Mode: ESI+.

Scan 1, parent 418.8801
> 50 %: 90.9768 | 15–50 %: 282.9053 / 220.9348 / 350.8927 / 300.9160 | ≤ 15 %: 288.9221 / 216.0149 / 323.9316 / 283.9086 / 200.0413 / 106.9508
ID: Reads as inorganic or metal-containing ion. RT = 0.6 min

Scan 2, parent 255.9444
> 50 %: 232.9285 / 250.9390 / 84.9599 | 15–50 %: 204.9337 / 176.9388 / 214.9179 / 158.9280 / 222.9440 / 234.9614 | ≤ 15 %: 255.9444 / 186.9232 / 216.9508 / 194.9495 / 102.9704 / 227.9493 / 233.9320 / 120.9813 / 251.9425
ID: Reads as inorganic or metal-containing ion. RT = 0.6 min

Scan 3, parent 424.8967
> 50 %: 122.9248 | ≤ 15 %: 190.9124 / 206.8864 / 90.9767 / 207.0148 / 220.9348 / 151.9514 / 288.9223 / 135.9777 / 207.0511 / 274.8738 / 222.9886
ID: Reads as inorganic or metal-containing ion. RT = 0.6 min

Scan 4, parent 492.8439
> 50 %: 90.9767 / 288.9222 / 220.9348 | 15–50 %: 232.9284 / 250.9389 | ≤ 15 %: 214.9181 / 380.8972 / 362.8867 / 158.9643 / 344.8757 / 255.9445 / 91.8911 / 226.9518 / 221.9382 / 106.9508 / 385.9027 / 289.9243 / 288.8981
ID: Reads as inorganic or metal-containing ion. RT = 0.6 min

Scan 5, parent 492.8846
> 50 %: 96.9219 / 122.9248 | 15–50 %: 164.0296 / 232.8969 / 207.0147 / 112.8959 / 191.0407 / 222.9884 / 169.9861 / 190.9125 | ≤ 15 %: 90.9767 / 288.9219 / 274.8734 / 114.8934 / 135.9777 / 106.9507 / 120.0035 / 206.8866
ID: Reads as inorganic or metal-containing ion. RT = 0.6 min

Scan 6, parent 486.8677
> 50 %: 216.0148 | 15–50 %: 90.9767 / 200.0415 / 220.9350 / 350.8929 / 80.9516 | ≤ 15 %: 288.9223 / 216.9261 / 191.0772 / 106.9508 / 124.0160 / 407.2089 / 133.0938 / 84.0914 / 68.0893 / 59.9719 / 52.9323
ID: Reads as inorganic or metal-containing ion. RT = 0.6 min

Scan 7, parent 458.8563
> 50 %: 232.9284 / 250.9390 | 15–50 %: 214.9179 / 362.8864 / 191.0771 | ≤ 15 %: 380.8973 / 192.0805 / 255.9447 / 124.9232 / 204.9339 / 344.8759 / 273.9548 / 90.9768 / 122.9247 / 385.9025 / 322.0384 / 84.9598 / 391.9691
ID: Reads as inorganic or metal-containing ion. RT = 0.6 min

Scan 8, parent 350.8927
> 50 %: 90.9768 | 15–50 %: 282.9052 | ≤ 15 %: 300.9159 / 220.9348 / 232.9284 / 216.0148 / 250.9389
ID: Reads as inorganic or metal-containing ion. RT = 0.6 min

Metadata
Sample origin: Rattus norvegicus
Instrument: Q Exactive
Sex: female
Dataset: Nicotine Feeding Response Metabolomics
Tags: nicotine, untargetted metabolomics
MassIVE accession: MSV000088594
